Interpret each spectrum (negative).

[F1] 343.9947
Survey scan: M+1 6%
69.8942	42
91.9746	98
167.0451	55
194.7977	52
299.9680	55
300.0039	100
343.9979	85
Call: Likely inorganic or metal-containing ion. RT = 13.0 min CE 27.5.

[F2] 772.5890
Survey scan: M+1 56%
87.8770	10
91.9736	35
91.9793	20
216.9012	13
281.2494	100	C18H33O2-
283.2642	43	C18H35O2-
335.9889	12
539.0749	12
555.2391	12
568.7499	12
626.0914	16
Call: Likely the lipid PE 38:1 (C43H84NO8P, [M-H]-). A better scan would help confirm this. RT = 13.4 min CE 27.5.

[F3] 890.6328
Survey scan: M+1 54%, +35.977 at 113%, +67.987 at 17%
71.0409	14
91.9754	76
95.9881	17
283.2426	50	C21H31-
305.2497	20	C20H33O2-
327.2336	100
520.3795	41
773.4583	18
Call: A weak lead: PC O-42:7, C50H88NO7P, [M+HCOO]-. A better scan would help confirm this. RT = 13.8 min CE 27.5.

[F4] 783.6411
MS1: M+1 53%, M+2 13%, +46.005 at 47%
58.8951	11
78.9597	41	O3P-
91.9778	31
99.1280	12
100.1273	13
168.0441	82	C4H11NO4P-
309.9135	13
417.2283	13
532.2841	15
551.5428	16
723.6131	14	C44H84O5P-
783.6421	100	precursor
Call: Ion formula probably C45H88N2O6P-. Another ion of the same compound would help confirm this. RT = 13.8 min CE 27.5.

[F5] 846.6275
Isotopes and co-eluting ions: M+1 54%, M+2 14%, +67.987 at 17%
62.9966	6
91.9765	28
129.8830	7
143.9346	7
165.1474	7
281.2491	100	C18H33O2-
283.2647	10	C18H35O2-
295.2638	34	C19H35O2-
297.2802	22	C19H37O2-
331.2646	36	C22H35O2-
386.8927	8
485.8836	7
Call: Ion C46H89NO10P-, likely [M+HCOO]- of C45H88NO8P; structure open. Class: Glycerophospholipids. A better scan would help confirm this. RT = 14.1 min CE 27.5.

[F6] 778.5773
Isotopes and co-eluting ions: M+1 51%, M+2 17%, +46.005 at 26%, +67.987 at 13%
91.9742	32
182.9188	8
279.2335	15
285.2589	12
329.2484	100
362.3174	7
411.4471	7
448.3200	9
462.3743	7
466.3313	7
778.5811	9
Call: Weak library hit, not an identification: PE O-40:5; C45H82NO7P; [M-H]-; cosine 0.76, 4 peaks. No formula scored well. RT = 13.1 min CE 27.5.

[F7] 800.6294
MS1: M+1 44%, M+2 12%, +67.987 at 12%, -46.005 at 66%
59.0137	58	C2H3O2-
71.0140	43	C3H3O2-
89.0251	80	C3H5O3-
91.9741	58
91.9794	21
101.0257	38	C4H5O3-
113.0261	41
119.0364	39	C4H7O4-
179.0566	14	C6H11O6-
592.5686	100	C38H74NO3-
Call: Ion formula probably C45H86NO10-. RT = 13.3 min CE 27.5.

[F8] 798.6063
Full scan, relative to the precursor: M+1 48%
91.9734	24
107.8539	7
113.1539	8
202.9619	7
246.9837	7
279.2333	100	C18H31O2-
307.2630	13	C20H35O2-
311.2949	24	C20H39O2-
615.3597	9
Call: Ion C45H85NO8P-, likely [M-H]- of C45H86NO8P; structure open. Class: Glycerophospholipids. A better scan would help confirm this. RT = 13.7 min CE 27.5.
Chance of each structure for C45H86NO8P [M-H]-: CCCCCC=CCC=CCCCCCCCCCC(=O)OCC(COP(=O)(O)OCCN(C)C)OC(=O)CCCCCCCCCCCCCCCCC: 0.21; CCCCCC=CCC=CCCCCCCCCCC(=O)OC(COC(=O)CCCCCCCCCCCCCCCCC)COP(=O)(O)OCCN(C)C: 0.16; something else: 0.63

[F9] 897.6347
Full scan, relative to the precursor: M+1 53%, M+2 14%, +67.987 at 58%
91.9760	30
112.9873	100	C4HO4-
138.9518	8
228.9534	7
238.2955	6
260.7697	7
583.3901	7
769.6260	19
Call: Ion formula probably C47H91N2NaO10P-. Another ion of the same compound would help confirm this. RT = 13.3 min CE 27.5.

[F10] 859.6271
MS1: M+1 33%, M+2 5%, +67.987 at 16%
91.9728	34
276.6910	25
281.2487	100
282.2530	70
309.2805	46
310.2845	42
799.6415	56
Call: Ion formula C47H89NO10P-; adduct and structure open. The selected precursor is its M+1 isotope peak. RT = 13.0 min CE 27.5.

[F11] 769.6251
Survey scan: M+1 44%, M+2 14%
78.9595	29	O3P-
86.9485	9
91.9757	35
145.0265	9
148.9076	9
168.0440	100	C4H11NO4P-
188.0303	8
316.0623	10
547.3262	11
769.6252	94	precursor
Call: A weak lead: SM 39:2;O2, C44H87N2O6P, [M-H]-. RT = 13.3 min CE 27.5.

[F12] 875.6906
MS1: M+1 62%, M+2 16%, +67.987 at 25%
78.9596	15	O3P-
91.9752	49
168.0443	82	C4H11NO4P-
213.0536	11
244.2191	10
274.8030	8
289.8779	10
292.1815	10
326.9698	10
360.7675	12
381.8741	11
801.6071	11	C45H86O9P-
815.6654	100	C46H92N2O7P-
Call: Likely the lipid SM 42:1;O3 (C47H95N2O7P, [M+HCOO]-). A better scan would help confirm this. RT = 13.8 min CE 27.5.

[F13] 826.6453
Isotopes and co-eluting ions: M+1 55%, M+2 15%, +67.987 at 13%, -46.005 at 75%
59.0139	90	C2H3O2-
71.0144	34	C3H3O2-
74.9071	22
89.0256	68	C3H5O3-
91.9745	100
91.9798	24
101.0259	41	C4H5O3-
113.0263	50
119.0367	39
208.2600	27
268.0005	27
303.2335	30	C20H31O2-
618.5874	73	C40H76NO3-
752.0632	28
Call: Ion formula probably C47H88NO10-. Another ion of the same compound would help confirm this. RT = 13.8 min CE 27.5.

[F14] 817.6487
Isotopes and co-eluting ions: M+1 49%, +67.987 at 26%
59.0137	6	C2H3O2-
78.9596	16	O3P-
89.0255	10	C3H5O3-
91.0713	6
91.9729	24
91.9792	10
95.0240	8
112.9178	7
168.0439	47	C4H11NO4P-
192.1023	7	C11H14NO2-
256.8444	7
757.6251	100	C43H86N2O6P-
Call: Likely the lipid SM 39:1;O2 (C44H89N2O6P, [M+HCOO]-). RT = 14.0 min CE 27.5.

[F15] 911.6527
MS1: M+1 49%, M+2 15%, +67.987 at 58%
81.8998	7
91.9725	22
91.9787	19
112.9874	100	C4HO4-
232.2507	9
783.6374	30
878.0618	10
Call: Ion formula probably C48H93N2NaO10P-. Another ion of the same compound would help confirm this. RT = 13.8 min CE 27.5.

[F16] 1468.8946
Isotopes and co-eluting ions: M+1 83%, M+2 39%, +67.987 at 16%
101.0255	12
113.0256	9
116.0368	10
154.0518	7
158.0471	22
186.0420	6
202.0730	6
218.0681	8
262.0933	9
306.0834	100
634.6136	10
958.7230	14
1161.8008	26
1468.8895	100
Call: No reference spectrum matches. No formula scored well. Fragments with one fitting formula: 113.0256 C5H5O3-, 101.0255 C4H5O3-. RT = 13.8 min CE 27.5.

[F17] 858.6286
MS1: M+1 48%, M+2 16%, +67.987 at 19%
90.8731	7
91.9741	35
115.8834	7
168.0440	14	C4H11NO4P-
279.2335	100	C18H31O2-
283.2667	10	C18H35O2-
307.2654	16	C20H35O2-
311.2954	26	C20H39O2-
421.8758	8
471.7245	9
513.6114	10
798.6580	21
839.7448	10
Call: Ion C47H89NO10P-, likely [M+HCOO]- of C46H88NO8P; structure open. Class: Glycerophospholipids. A better scan would help confirm this. RT = 14.1 min CE 27.5.

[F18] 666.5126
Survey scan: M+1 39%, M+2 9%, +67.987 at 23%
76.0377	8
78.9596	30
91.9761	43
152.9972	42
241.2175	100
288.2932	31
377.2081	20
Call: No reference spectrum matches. Ranked ion formulas (unconfirmed): C35H73NO8P-, score 0.23. RT = 13.3 min CE 27.5.

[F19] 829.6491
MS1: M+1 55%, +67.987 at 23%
76.8979	6
78.9594	16	O3P-
91.9760	33
168.0437	37	C4H11NO4P-
246.0978	6
466.0405	7
769.6231	100	C44H86N2O6P-
Call: Likely the lipid SM 40:2;O2 (C45H89N2O6P, [M+HCOO]-). RT = 13.6 min CE 27.5.

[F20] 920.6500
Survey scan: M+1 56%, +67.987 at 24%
91.9745	100
112.9873	77	C4HO4-
177.8725	21
223.0126	23	C3H8FO10-
238.1560	19
293.8659	20
346.3332	21	C20H44NO3-
400.9110	23
697.4702	26
Call: Likely the lipid HexCer 42:3;O2 (C48H89NO8, [M+CF3COO]-). Another ion of the same compound would help confirm this. RT = 13.6 min CE 27.5.

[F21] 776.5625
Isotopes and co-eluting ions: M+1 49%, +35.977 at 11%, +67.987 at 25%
62.0809	13
84.0164	12
91.9717	33
91.9778	48
163.0652	13	C9H9NO2-•
196.0381	15	C5H11NO5P-
212.8908	12
285.2584	34	C21H33-
329.2490	100	C22H33O2-
378.4527	18
464.3139	37	C23H47NO6P-
632.5699	17
634.9092	15
Call: Ion C45H79NO7P-, likely [M-H]- of C45H80NO7P; structure open. Class: Glycerophospholipids. RT = 13.3 min CE 27.5.

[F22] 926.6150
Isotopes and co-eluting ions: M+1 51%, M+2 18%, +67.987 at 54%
68.9447	11
91.9752	32
99.0573	13
112.9871	100	C2H2NaO4-
391.2447	15
Call: Ion formula probably C48H90NNaO12P-. Another ion of the same compound would help confirm this. RT = 13.2 min CE 27.5.

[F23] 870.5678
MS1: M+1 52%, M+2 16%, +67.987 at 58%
73.9634	10
91.9737	50
229.1978	18	C17H25-
232.0290	11
242.1993	11
283.2422	60
327.2330	100
331.2677	12	C22H35O2-
411.0591	11
492.3448	48
719.5154	11
810.6607	28
Call: A weak lead: PE O-42:7, C47H82NO7P, [M-H+HCOONa]-. Another ion of the same compound would help confirm this. RT = 14.2 min CE 27.5.

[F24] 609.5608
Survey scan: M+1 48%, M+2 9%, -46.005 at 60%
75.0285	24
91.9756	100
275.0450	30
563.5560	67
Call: Likely inorganic or metal-containing ion. RT = 13.7 min CE 27.5.

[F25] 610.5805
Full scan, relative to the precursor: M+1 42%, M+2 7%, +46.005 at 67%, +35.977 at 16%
80.9375	18
91.9744	58
146.0838	17	C6H12NO3-
255.2319	26	C16H31O2-
267.2335	80	C17H31O2-
275.1089	22
309.7149	18
311.2950	35	C20H39O2-
354.3371	100	C22H44NO2-
366.3375	88	C23H44NO2-
512.9089	22
610.5792	42	precursor
Call: A weak lead: Cer 38:0;O3, C38H77NO4, [M-H]-. Another ion of the same compound would help confirm this. RT = 13.9 min CE 27.5.

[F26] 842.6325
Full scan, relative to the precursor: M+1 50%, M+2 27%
72.8749	10
91.9733	38
92.8942	12
99.9952	11	C4H3ClN-
146.9939	11	C4H3O6-
305.2483	100	C20H33O2-
324.3548	12
527.7254	11
586.3286	13	C31H51ClO8-•
688.4015	12
Call: Likely the lipid HexCer 42:3;O2 (C48H89NO8, [M+Cl]-). Another ion of the same compound would help confirm this. RT = 13.5 min CE 27.5.

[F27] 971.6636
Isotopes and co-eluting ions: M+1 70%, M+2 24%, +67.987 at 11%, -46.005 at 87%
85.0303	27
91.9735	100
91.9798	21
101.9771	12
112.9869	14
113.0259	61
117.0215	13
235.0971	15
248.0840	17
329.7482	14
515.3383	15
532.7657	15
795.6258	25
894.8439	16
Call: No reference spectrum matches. No formula scored well. Fragments with one fitting formula: 113.0259 C5H5O3-, 85.0303 C4H5O2-. Often a marker: 113.0259 (hexuronic acid or hexose fragment); isomers are possible. RT = 13.0 min CE 27.5.

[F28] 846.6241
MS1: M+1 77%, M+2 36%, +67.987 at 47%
91.9730	24
91.9793	10
168.2053	7
201.8279	8
224.9306	7
256.0853	8	C11H14NO6-
274.2714	7
281.2486	100	C18H33O2-
283.2645	34	C18H35O2-
329.2497	22	C22H33O2-
358.4043	9
387.4225	10
401.2546	7	C21H37O7-
796.6439	13
Call: Ion C46H89NO10P-, likely [M+CH3COO]- of C44H86NO8P; structure open. Class: Glycerophospholipids. A better scan would help confirm this. RT = 13.0 min CE 27.5.

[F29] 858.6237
78.9596	12	O3P-
91.9731	22
168.0448	29
169.0493	7
170.0490	6
182.9769	6
279.2316	8
281.2491	84	C18H33O2-
309.2798	60	C20H37O2-
335.2956	8	C22H39O2-
535.5451	7	C36H71O2-
798.6476	100
Call: Ion formula C47H89NO10P-; adduct and structure open. Class: Glycerophospholipids. The spectrum may be mixed. RT = 13.0 min CE 27.5.

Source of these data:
Species: Mus musculus
MS platform: Thermo Q Exactive Orbitrap
Study design: Mice on different diets (control, high-fat diet, linoleic acid-enriched diet) were treated with dimethyl fumarate or vehicle in an EAE model of multiple sclerosis. Plasma lipidomics tests how diet changes the response to dimethyl fumarate.
Medium: control diet
Treatment: vehicle
Material: blood plasma
This injection: diet: ctrl; chromatography: Reversed phase; Thermo Acclaim C30 (150 x 2.1mm,3um)
Project: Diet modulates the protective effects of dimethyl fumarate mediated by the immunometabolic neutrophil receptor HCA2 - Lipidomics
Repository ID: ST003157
